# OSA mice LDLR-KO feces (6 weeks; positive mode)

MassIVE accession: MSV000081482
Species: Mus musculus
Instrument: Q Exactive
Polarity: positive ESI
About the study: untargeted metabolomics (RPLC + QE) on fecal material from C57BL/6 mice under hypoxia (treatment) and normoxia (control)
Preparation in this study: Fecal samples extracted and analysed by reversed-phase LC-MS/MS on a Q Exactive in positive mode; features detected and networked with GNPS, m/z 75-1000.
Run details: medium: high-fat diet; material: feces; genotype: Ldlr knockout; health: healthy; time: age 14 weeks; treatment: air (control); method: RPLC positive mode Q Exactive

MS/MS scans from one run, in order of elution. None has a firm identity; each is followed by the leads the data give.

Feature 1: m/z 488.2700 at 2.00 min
strong (>30%): 86.0965 [C5H12N+]
medium (5-30%): 72.0810 [C4H10N+] 70.0654 [C4H8N+] 243.1333 [C11H19N2O4+] 215.1392 [C10H19N2O3+] 201.1237 [C9H17N2O3+] 229.1185 [C10H17N2O4+] 84.0445 [C4H6NO+] 102.0550 [C4H8NO2+] 143.1181 [C7H15N2O+] 129.1024 [C6H13N2O+] 228.1340 [C10H18N3O3+] 406.2339 197.1319 [C15H17+] 171.1153 120.0809 [C8H10N+] 101.0711 [C4H9N2O+] 454.2549
Interpretation: Ion formula probably C21H38N5O8+. Estimated probability 0.68.

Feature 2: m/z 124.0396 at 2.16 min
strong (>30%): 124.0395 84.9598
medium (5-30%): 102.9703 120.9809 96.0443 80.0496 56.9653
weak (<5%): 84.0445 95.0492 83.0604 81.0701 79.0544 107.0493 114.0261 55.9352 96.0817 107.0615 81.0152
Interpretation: Ion formula probably C6H6NO2+. The call may need more than this one scan.

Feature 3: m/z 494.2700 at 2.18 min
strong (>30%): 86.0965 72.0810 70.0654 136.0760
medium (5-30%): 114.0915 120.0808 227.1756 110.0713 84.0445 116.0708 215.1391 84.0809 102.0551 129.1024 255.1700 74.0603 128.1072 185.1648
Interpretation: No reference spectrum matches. Formula: undetermined. Low-mass fragments fit 120.0808 C8H10N+, 116.0708 C5H10NO2+, 102.0551 C4H8NO2+, 86.0965 C5H12N+, 84.0809 C5H10N+, 84.0445 C4H6NO+, 74.0603 C3H8NO+, 72.0810 C4H10N+, 70.0654 C4H8N+. Commonly read as 120.0808 (phenylalanine immonium), 86.0965 (leucine or isoleucine immonium), 84.0445 (glutamate or glutamine fragment), though other structures fit.

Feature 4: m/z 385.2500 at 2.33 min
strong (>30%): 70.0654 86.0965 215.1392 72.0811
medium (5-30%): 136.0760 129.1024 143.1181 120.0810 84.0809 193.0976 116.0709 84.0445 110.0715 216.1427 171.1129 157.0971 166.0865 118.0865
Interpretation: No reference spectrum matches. Ranked ion formulas (unconfirmed): C23H33N2O3+ 0.18; C20H37N2O3S+ 0.09. Low-mass fragments fit 120.0810 C8H10N+, 118.0865 C5H12NO2+, 116.0709 C5H10NO2+, 86.0965 C5H12N+, 84.0809 C5H10N+, 84.0445 C4H6NO+, 72.0811 C4H10N+, 70.0654 C4H8N+. Commonly read as 120.0810 (phenylalanine immonium), 86.0965 (leucine or isoleucine immonium), 84.0809 (lysine or pipecolate immonium), though other structures fit.

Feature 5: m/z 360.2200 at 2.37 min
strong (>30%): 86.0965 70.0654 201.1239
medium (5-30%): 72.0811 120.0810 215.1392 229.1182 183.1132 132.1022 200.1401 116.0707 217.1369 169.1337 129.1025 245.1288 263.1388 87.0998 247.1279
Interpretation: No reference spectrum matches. Formula: undetermined. Low-mass fragments fit 120.0810 C8H10N+, 116.0707 C5H10NO2+, 86.0965 C5H12N+, 72.0811 C4H10N+, 70.0654 C4H8N+. Commonly read as 120.0810 (phenylalanine immonium), 86.0965 (leucine or isoleucine immonium), 70.0654 (proline immonium), though other structures fit.

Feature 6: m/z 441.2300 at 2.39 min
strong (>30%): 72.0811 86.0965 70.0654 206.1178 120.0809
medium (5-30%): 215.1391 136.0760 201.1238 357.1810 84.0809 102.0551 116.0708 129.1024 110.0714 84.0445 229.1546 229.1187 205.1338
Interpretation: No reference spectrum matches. Formula: undetermined. Low-mass fragments fit 120.0809 C8H10N+, 116.0708 C5H10NO2+, 102.0551 C4H8NO2+, 86.0965 C5H12N+, 84.0809 C5H10N+, 84.0445 C4H6NO+, 72.0811 C4H10N+, 70.0654 C4H8N+. Commonly read as 120.0809 (phenylalanine immonium), 86.0965 (leucine or isoleucine immonium), 70.0654 (proline immonium), though other structures fit.

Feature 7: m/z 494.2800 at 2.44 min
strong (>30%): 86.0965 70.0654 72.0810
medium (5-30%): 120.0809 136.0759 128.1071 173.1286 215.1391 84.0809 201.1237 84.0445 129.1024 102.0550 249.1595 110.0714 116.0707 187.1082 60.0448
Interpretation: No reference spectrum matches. Formula: undetermined. Low-mass fragments fit 120.0809 C8H10N+, 116.0707 C5H10NO2+, 102.0550 C4H8NO2+, 86.0965 C5H12N+, 84.0809 C5H10N+, 84.0445 C4H6NO+, 72.0810 C4H10N+, 70.0654 C4H8N+, 60.0448 C2H6NO+. Commonly read as 120.0809 (phenylalanine immonium), 86.0965 (leucine or isoleucine immonium), 70.0654 (proline immonium), though other structures fit.

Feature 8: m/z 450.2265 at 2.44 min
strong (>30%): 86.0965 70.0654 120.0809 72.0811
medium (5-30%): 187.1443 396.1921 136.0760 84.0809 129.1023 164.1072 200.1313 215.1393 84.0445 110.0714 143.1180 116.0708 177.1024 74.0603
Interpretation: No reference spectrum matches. Formula: undetermined. Low-mass fragments fit 120.0809 C8H10N+, 116.0708 C5H10NO2+, 86.0965 C5H12N+, 84.0809 C5H10N+, 84.0445 C4H6NO+, 74.0603 C3H8NO+, 72.0811 C4H10N+, 70.0654 C4H8N+. Commonly read as 120.0809 (phenylalanine immonium), 86.0965 (leucine or isoleucine immonium), 84.0809 (lysine or pipecolate immonium), though other structures fit.

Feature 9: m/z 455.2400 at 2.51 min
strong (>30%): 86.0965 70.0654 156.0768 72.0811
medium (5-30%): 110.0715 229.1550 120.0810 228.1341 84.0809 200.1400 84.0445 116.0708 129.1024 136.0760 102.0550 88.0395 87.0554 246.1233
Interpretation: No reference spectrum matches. Ranked ion formulas (unconfirmed): C23H31N6O4+ 0.09. Low-mass fragments fit 120.0810 C8H10N+, 116.0708 C5H10NO2+, 102.0550 C4H8NO2+, 88.0395 C3H6NO2+, 87.0554 C3H7N2O+, 86.0965 C5H12N+, 84.0809 C5H10N+, 84.0445 C4H6NO+, 72.0811 C4H10N+, 70.0654 C4H8N+. Commonly read as 120.0810 (phenylalanine immonium), 86.0965 (leucine or isoleucine immonium), 84.0809 (lysine or pipecolate immonium), though other structures fit.

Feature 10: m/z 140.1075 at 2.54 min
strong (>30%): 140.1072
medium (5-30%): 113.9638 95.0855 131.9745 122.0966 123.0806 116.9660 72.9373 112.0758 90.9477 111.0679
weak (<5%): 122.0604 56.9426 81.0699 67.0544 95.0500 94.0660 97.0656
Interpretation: Ion formula C8H14NO+; adduct and structure open.

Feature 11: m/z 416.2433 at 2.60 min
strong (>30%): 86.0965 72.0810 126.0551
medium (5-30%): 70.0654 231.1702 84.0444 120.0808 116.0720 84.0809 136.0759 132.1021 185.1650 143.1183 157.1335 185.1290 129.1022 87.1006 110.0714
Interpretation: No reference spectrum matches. Formula: undetermined. Low-mass fragments fit 120.0808 C8H10N+, 86.0965 C5H12N+, 84.0809 C5H10N+, 84.0444 C4H6NO+, 72.0810 C4H10N+, 70.0654 C4H8N+. Commonly read as 120.0808 (phenylalanine immonium), 86.0965 (leucine or isoleucine immonium), 84.0444 (glutamate or glutamine fragment), though other structures fit.

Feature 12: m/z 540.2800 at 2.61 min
strong (>30%): 86.0964 [C5H12N+] 70.0654 [C4H8N+] 72.0810 [C4H10N+] 120.0808 [C8H10N+]
medium (5-30%): 136.0759 [C8H10NO+] 263.1791 [C20H23+] 229.1582 [C16H21O+] 84.0808 [C5H10N+] 110.0714 [C5H8N3+] 84.0444 [C4H6NO+] 164.1075 [C10H14NO+] 129.1024 [C6H13N2O+] 230.1420 [C14H18N2O+•] 215.1388 [C10H19N2O3+] 456.2494 [C25H34N3O5+] 116.0704 [C5H10NO2+] 102.0549 [C4H8NO2+] 291.1707 [C16H23N2O3+]
Interpretation: Ion formula probably C28H38N5O6+. A better scan would help confirm this. Estimated probability 0.73.
Possible structures for C28H37N5O6 [M+H]+ (probability): CCC(C)C(N)C(=O)NC(Cc1ccccc1)C(=O)NC(Cc1ccccc1)C(=O)NC(CC(N)=O)C(=O)O (in silico): 0.11; none of these: 0.89

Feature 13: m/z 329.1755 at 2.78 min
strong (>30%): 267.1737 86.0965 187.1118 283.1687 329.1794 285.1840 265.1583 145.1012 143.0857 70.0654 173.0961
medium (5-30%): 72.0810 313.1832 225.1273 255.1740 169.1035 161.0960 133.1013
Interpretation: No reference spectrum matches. Formula: undetermined. Mass differences fit CH2O2 + H2O to 265.1583, C2H2O3 to 255.1740. Low-mass fragments fit 145.1012 C11H13+, 143.0857 C11H11+, 133.1013 C10H13+, 86.0965 C5H12N+, 72.0810 C4H10N+, 70.0654 C4H8N+. Commonly read as 86.0965 (leucine or isoleucine immonium), 70.0654 (proline immonium), though other structures fit.

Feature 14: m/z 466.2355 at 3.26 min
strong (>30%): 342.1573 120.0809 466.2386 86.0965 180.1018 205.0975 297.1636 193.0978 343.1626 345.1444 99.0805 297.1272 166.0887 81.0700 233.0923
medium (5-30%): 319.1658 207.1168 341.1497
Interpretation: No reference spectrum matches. Formula: undetermined. Low-mass fragments fit 120.0809 C8H10N+, 86.0965 C5H12N+, 81.0700 C6H9+. Commonly read as 120.0809 (phenylalanine immonium), 86.0965 (leucine or isoleucine immonium), though other structures fit.

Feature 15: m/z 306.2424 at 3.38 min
strong (>30%): 306.2419 [C19H32NO2+ (precursor)] 180.1020 [C10H14NO2+] 91.0542 [C7H7+]
medium (5-30%): 214.1804 [C12H24NO2+] 181.1056 58.0656 [C3H8N+] 217.1588 [C15H21O+] 164.0703 [C9H10NO2+] 215.1435
weak (<5%): 215.1838 95.0856 [C7H11+] 197.1325 109.1011 [C8H13+] 182.1100 92.0584 138.0932 261.1529 81.0708 [C6H9+]
Interpretation: C19H32NO2+; most likely C19H32NO2 as [M]+. No structure assigned. A better scan would help confirm this. Estimated probability 0.90.
Possible structures for C19H32NO2 [M]+ (probability): C[N+](C)(CCCCCCCCCC(=O)O)Cc1ccccc1 (in silico): 0.19; none of these: 0.81

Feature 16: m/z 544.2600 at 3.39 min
strong (>30%): 428.2802 335.2365 [C24H31O+] 86.0965 [C5H12N+] 429.2829 410.2685
medium (5-30%): 76.0396 [C2H6NO2+] 317.2261 [C24H29+] 336.2399 158.0814 [C7H12NO3+] 70.0654 [C4H8N+] 72.0811 [C4H10N+] 109.1012 [C8H13+] 95.0865 [C7H11+] 353.2484 [C24H33O2+] 227.1437 [C16H19O+] 81.0700 [C6H9+] 123.1180 93.0708 [C7H9+]
Interpretation: C26H42NO9S+; most likely C26H41NO9S as [M+H]+. No structure assigned. Estimated probability 0.92.
Possible structures for C26H41NO9S [M+H]+ (probability): CC(CCC(=O)NCC(=O)O)C1CCC2C3C(=O)CC4CC(OS(=O)(=O)O)CCC4(C)C3CC(O)C12C (in silico): 0.08; CC(CCC(=O)NCC(=O)O)C1CCC2C3C(=O)CC4CC(O)CCC4(C)C3CC(OS(=O)(=O)O)C12C (in silico): 0.03; none of these: 0.89

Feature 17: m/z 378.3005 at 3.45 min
strong (>30%): 378.3005 [C23H40NO3+ (precursor)] 91.0542 [C7H7+]
medium (5-30%): 87.0442 [C4H7O2+] 286.2370 [C16H32NO3+] 131.0706 [C6H11O3+] 58.0656 [C3H8N+] 86.0965 [C5H12N+] 81.0701 [C6H9+] 327.1577 109.1013 [C8H13+] 281.1538 126.0222 95.0855 [C7H11+] 124.0759 [C7H10NO+] 270.2422 [C16H32NO2+] 299.1652 194.0479 121.1028
Interpretation: Ion formula probably C23H40NO3+. Estimated probability 0.78.

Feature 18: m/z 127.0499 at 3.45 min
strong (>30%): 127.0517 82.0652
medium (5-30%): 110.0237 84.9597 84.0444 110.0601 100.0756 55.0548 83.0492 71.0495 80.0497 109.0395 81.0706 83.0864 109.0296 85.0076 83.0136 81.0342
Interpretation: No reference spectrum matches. Formula: undetermined. Mass differences fit NH3 to 110.0237, H2O to 109.0395, HNCO to 84.0444. Low-mass fragments fit 110.0237 C5H4NO2+, 109.0395 C5H5N2O+, 84.0444 C4H6NO+, 83.0136 C4H3O2+, 81.0342 C5H5O+, 80.0497 C5H6N+, 71.0495 C4H7O+, 55.0548 C4H7+. Commonly read as 84.0444 (glutamate or glutamine fragment), though other structures fit.

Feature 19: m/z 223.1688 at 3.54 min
strong (>30%): 223.1693 [C14H23O2+ (precursor)]
medium (5-30%): 93.0699 [C7H9+] 79.0544 [C6H7+] 177.1638 [C13H21+] 83.0493 [C5H7O+] 107.0856 [C8H11+] 111.0441 [C6H7O2+] 81.0700 [C6H9+] 155.9750 200.9725 67.0546 [C5H7+] 95.0855 [C7H11+] 55.0547 [C4H7+] 91.0542 [C7H7+]
weak (<5%): 178.1254 69.0701 [C5H9+] 177.9564 121.0649 [C8H9O+]
Interpretation: C14H23O2+; most likely C14H22O2 as [M+H]+. No structure assigned. Estimated probability 0.73.

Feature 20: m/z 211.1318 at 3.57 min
strong (>30%): 147.1170 [C11H15+] 81.0700 [C6H9+] 119.0857 [C9H11+] 123.1169 [C9H15+] 105.0700 [C8H9+]
medium (5-30%): 157.1012 [C12H13+] 91.0542 [C7H7+] 175.1117 [C12H15O+] 165.1275 [C11H17O+] 121.1012 [C9H13+] 67.0545 [C5H7+] 148.1203 69.0702 [C5H9+] 97.0649 [C6H9O+] 95.0855 [C7H11+] 107.0856 [C8H11+] 133.1015 [C10H13+] 93.0699 [C7H9+]
Interpretation: A weak lead: FA 12:2;O2, C12H20O4, [M+H-H2O]+. Estimated probability 0.51.

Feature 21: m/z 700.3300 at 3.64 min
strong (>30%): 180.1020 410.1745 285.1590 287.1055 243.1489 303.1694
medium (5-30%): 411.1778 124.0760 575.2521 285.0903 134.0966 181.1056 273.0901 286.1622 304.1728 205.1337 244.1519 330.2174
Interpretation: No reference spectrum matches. Formula: undetermined. Low-mass fragments fit 134.0966 C9H12N+.

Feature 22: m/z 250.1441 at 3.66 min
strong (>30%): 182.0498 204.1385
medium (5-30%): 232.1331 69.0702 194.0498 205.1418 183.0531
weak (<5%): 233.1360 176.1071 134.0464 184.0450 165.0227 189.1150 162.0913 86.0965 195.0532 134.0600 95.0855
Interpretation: Ion formula C14H20NO3+; adduct and structure open.

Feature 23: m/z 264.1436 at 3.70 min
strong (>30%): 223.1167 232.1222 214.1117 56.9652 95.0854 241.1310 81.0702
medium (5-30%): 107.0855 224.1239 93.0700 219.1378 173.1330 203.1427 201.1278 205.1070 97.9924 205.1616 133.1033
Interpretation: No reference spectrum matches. Formula: undetermined. Low-mass fragments fit 173.1330 C13H17+, 107.0855 C8H11+, 95.0854 C7H11+, 93.0700 C7H9+, 81.0702 C6H9+.

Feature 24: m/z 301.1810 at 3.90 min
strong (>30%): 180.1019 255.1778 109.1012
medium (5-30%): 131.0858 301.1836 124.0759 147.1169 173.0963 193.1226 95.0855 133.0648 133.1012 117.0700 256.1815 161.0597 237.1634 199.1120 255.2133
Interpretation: Ion formula probably C19H25O3+. This ion alone may not settle the call.

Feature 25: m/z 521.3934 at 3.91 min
strong (>30%): 521.3958 [C30H53N2O5+ (precursor)] 84.0809 [C5H10N+] 126.0221 398.2070 129.1024 [C6H13N2O+] 130.0865 [C6H12NO2+] 147.1166 [C11H15+] 95.0855 [C7H11+] 107.0855 [C8H11+] 109.1013 [C8H13+] 503.3869 [C30H51N2O4+]
medium (5-30%): 145.1013 [C11H13+] 159.1167 [C12H15+] 504.3235 81.0700 [C6H9+] 161.1325 [C12H17+] 485.3772 [C30H49N2O3+] 121.1027
Interpretation: Likely Lys-CDCA, CC(CCC(=O)NC(CCCCN)C(=O)O)C1CCC2C3C(O)CC4CC(O)CCC4(C)C3CCC12C or a close isomer (C30H52N2O5, [M+H]+). Estimated probability 0.80.
